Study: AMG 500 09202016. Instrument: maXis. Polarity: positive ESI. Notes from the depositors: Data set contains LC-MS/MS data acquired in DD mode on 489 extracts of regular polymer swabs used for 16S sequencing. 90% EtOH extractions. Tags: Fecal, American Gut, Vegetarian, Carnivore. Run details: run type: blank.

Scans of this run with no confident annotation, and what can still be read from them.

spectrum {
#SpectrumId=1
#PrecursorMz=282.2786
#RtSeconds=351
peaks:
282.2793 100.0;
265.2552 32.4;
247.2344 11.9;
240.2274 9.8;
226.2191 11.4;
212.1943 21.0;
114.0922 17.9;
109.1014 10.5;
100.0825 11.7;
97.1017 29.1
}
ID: Likely formula C18H35NO ([M+H]+, ion C18H36NO+).

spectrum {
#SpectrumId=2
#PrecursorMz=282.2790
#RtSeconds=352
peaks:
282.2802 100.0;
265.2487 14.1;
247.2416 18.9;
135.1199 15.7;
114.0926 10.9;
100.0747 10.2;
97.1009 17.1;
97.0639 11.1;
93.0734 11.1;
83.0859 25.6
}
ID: The ion is C18H36NO+. A better scan would help confirm this.

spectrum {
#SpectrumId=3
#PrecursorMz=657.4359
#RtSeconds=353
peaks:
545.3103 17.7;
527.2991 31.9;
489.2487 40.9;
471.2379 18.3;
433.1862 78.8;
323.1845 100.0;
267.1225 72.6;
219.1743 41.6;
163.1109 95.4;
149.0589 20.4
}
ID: Tentatively CC(C)(C)c1cc(CCC(=O)OCC(CO)(CO)COC(=O)CCc2cc(C(C)(C)C)c(O)c(C(C)(C)C)c2)cc(C(C)(C)C)c1O (C39H60O8, [M+H]+). Likely class: Benzene and substituted derivatives. Confidence 0.62.
Assigned peaks: 149.0589 C9H9O2+; 163.1109 C11H15O+; 219.1743 C15H23O+; 267.1225 C14H19O5+; 323.1845 C18H27O5+; 433.1862 C23H29O8+; 471.2379 C27H35O7+; 489.2487 C27H37O8+; 527.2991 C31H43O7+; 545.3103 C31H45O8+
Ranked candidates for C39H60O8 [M+H]+: CC(C)(C)c1cc(CCC(=O)OCC(CO)(CO)COC(=O)CCc2cc(C(C)(C)C)c(O)c(C(C)(C)C)c2)cc(C(C)(C)C)c1O 0.62; CC(C)(C)c1cc(CCC(=O)OCC(C)(COC(=O)CCc2cc(C(C)(C)C)c(O)c(C(C)(C)C)c2)C(O)O)cc(C(C)(C)C)c1O 0.07; something else 0.31

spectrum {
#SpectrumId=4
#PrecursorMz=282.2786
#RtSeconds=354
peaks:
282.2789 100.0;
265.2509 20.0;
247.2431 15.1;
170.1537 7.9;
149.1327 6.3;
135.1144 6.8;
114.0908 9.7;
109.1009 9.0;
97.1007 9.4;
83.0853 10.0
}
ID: A weak lead: FA 18:1 amide, C18H35NO, [M+H]+. Confidence 0.55.
Assigned peaks: 83.0853 C6H11+; 97.1007 C7H13+; 109.1009 C8H13+; 114.0908 C6H12NO+; 149.1327 C11H17+; 170.1537 C10H20NO+; 247.2431 C18H31+ (loss of H2O + NH3); 265.2509 C18H33O+ (loss of NH3); 282.2789 precursor

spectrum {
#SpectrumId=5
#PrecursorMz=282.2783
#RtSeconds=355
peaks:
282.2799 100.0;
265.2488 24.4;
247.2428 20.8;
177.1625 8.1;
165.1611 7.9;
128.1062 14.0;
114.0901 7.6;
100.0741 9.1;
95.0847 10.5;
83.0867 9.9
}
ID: The ion is C18H36NO+.

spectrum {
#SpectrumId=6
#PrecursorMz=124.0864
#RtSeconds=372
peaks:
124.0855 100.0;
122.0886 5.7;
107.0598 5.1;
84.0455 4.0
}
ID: Likely formula C6H9N3 ([M+H]+, ion C6H10N3+).

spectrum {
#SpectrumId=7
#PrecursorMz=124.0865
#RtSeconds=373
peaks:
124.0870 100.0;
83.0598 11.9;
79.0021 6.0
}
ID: Tentative composition C6H10N3+. A better scan would help confirm this. Confidence 0.79.
Assigned peaks: 83.0598 C4H7N2+ (loss of C2H3N); 124.0870 precursor

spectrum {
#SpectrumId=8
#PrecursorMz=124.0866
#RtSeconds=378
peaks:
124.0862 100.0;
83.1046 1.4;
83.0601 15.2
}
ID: Tentative composition C6H10N3+. A better scan would help confirm this. Confidence 0.78.
Assigned peaks: 83.0601 C4H7N2+ (loss of C2H3N); 124.0862 precursor
